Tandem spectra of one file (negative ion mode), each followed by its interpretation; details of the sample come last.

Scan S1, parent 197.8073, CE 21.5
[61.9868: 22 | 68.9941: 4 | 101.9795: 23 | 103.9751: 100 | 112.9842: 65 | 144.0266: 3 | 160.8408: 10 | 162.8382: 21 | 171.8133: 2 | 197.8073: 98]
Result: Likely inorganic or metal-containing ion. The spectrum may be mixed. Elutes at 33.8 min.

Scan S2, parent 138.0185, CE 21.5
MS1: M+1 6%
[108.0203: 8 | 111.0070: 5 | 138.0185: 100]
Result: Likely inorganic or metal-containing ion. A better scan would help confirm this. Elutes at 33.7 min.

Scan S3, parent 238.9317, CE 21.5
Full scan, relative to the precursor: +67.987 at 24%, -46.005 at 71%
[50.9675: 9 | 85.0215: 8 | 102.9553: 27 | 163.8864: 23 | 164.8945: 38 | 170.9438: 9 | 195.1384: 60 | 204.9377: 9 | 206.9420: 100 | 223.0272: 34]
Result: Likely inorganic or metal-containing ion. Elutes at 33.8 min.

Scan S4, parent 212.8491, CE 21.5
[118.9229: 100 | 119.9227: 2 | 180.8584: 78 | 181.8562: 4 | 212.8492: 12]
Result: Likely inorganic or metal-containing ion. The spectrum may be mixed. Elutes at 33.8 min.

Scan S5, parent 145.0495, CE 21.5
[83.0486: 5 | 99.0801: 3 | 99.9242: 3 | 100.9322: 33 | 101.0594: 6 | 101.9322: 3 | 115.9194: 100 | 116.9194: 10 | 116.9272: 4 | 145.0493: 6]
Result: Likely inorganic or metal-containing ion. The spectrum may be mixed. Elutes at 33.7 min.

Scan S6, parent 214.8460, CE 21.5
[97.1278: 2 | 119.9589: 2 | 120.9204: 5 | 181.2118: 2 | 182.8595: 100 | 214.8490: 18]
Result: Likely inorganic or metal-containing ion. The spectrum may be mixed. Elutes at 33.8 min.

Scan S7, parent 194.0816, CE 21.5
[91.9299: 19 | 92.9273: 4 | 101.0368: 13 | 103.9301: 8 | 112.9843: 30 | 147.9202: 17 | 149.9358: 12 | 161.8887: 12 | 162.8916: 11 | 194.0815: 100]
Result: Likely inorganic or metal-containing ion. A better scan would help confirm this. The spectrum may be mixed. Elutes at 33.8 min.

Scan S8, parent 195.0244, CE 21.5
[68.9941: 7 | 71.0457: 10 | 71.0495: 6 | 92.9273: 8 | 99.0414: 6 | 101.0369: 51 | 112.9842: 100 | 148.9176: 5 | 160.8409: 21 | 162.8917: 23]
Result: Likely inorganic or metal-containing ion. The spectrum may be mixed. Elutes at 33.8 min.

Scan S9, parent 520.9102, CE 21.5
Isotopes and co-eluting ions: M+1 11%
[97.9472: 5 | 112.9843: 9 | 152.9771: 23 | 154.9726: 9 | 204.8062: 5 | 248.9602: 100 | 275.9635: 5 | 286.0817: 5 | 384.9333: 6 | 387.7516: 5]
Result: Likely inorganic or metal-containing ion. Elutes at 33.9 min.

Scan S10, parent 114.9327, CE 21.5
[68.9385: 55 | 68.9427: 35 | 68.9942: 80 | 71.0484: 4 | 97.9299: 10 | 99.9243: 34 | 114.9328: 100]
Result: Likely inorganic or metal-containing ion. The spectrum may be mixed. Elutes at 33.8 min.

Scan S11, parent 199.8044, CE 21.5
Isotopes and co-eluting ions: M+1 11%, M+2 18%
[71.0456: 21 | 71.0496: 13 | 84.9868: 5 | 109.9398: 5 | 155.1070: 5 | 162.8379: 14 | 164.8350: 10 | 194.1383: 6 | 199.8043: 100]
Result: Likely inorganic or metal-containing ion. Elutes at 33.8 min.

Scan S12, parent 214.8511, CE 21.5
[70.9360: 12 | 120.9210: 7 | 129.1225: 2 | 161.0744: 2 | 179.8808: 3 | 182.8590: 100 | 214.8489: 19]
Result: Likely inorganic or metal-containing ion. A better scan would help confirm this. The spectrum may be mixed. Elutes at 33.8 min.

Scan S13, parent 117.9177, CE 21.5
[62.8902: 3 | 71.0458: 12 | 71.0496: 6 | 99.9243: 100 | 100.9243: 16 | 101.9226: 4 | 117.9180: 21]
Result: Likely inorganic or metal-containing ion. A better scan would help confirm this. The spectrum may be mixed. Elutes at 33.7 min.

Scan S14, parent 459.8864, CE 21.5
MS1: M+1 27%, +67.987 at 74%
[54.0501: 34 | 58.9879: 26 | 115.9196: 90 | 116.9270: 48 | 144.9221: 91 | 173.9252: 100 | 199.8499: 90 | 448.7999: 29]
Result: Likely inorganic or metal-containing ion. Elutes at 33.8 min.

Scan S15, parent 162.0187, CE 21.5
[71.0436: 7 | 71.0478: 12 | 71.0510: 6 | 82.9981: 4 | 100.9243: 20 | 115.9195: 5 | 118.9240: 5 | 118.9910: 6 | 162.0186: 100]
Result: Likely inorganic or metal-containing ion. A better scan would help confirm this. Elutes at 33.8 min.

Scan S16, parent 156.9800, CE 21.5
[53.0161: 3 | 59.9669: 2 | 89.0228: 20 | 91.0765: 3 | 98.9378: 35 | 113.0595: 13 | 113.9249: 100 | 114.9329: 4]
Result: Likely inorganic or metal-containing ion. Elutes at 33.8 min.

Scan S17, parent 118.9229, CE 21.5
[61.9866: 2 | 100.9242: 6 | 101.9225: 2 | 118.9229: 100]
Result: Likely inorganic or metal-containing ion. A better scan would help confirm this. Elutes at 33.8 min.

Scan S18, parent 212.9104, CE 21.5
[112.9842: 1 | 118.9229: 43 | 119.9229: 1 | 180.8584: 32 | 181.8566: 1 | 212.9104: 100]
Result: Likely inorganic or metal-containing ion. Elutes at 33.8 min.

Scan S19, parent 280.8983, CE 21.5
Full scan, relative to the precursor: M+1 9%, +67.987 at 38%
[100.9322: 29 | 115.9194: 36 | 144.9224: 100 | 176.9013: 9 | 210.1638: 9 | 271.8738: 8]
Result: Likely inorganic or metal-containing ion. Elutes at 33.7 min.

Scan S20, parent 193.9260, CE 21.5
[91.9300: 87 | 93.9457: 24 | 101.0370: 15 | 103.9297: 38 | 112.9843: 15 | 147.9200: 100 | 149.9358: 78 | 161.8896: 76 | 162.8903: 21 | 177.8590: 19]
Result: Likely inorganic or metal-containing ion. The spectrum may be mixed. Elutes at 33.7 min.

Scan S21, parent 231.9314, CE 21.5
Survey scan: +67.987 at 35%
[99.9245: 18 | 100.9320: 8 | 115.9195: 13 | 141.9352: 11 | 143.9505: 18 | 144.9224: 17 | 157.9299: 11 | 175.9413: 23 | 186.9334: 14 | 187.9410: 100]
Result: Likely inorganic or metal-containing ion. Elutes at 33.9 min.

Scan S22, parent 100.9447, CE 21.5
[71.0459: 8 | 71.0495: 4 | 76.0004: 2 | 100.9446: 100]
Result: Likely inorganic or metal-containing ion. A better scan would help confirm this. The spectrum may be mixed. Elutes at 33.8 min.

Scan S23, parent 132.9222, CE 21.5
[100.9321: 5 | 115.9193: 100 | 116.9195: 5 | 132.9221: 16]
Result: Likely inorganic or metal-containing ion. A better scan would help confirm this. Elutes at 33.8 min.

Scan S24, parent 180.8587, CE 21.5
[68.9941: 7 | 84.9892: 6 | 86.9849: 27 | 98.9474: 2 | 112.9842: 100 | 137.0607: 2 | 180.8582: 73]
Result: Likely inorganic or metal-containing ion. The spectrum may be mixed. Elutes at 33.8 min.

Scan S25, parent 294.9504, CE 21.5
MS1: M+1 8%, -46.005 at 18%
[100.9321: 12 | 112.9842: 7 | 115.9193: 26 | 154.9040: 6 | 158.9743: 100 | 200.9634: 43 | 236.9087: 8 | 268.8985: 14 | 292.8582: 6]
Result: Likely inorganic or metal-containing ion. Elutes at 33.8 min.

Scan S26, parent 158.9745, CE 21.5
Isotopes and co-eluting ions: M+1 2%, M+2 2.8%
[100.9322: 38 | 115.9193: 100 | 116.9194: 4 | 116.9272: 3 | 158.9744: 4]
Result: Likely inorganic or metal-containing ion. Elutes at 33.9 min.

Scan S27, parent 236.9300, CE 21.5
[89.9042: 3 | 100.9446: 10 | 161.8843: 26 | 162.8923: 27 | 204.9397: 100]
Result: Likely inorganic or metal-containing ion. Elutes at 33.8 min.

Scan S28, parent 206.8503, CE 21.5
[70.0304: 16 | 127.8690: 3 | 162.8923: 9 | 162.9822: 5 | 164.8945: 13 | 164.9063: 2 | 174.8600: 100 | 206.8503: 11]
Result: Likely inorganic or metal-containing ion. Elutes at 33.8 min.

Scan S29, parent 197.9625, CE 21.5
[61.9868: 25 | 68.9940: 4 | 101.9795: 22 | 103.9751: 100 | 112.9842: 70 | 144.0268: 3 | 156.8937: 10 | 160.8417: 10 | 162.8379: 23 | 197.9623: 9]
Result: Likely inorganic or metal-containing ion. Elutes at 33.8 min.

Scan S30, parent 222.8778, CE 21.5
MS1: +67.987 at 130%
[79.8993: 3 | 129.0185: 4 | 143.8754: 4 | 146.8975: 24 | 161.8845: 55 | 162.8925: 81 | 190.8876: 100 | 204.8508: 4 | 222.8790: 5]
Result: Likely inorganic or metal-containing ion. Elutes at 33.7 min.

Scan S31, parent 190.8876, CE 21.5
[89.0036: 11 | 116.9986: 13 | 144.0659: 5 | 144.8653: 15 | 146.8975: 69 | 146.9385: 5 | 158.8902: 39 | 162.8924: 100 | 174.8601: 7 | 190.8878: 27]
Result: Likely inorganic or metal-containing ion. The spectrum may be mixed. Elutes at 33.8 min.

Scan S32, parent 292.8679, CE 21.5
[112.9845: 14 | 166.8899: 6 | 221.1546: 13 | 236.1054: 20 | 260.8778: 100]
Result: Likely inorganic or metal-containing ion. Elutes at 33.8 min.

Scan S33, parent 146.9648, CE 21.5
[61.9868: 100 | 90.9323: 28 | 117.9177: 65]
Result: Likely inorganic or metal-containing ion. A better scan would help confirm this. The spectrum may be mixed. Elutes at 33.8 min.

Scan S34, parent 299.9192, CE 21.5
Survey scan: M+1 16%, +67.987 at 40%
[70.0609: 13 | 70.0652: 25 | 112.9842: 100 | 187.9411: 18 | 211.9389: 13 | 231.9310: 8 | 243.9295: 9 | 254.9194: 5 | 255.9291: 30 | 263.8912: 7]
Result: Likely inorganic or metal-containing ion. Elutes at 33.8 min.

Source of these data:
Organism or sample type: Solanum lycopersicum
Acquired on: Thermo Q Exactive Plus Orbitrap
Study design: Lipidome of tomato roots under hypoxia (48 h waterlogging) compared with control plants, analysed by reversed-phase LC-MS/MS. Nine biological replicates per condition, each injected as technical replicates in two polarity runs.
Sample: method: C30 reversed phase, negative mode; material: roots; extract: isopropanol/chloroform/methanol lipid extraction; treatment: control (no waterlogging); strain: Moneymaker
Project: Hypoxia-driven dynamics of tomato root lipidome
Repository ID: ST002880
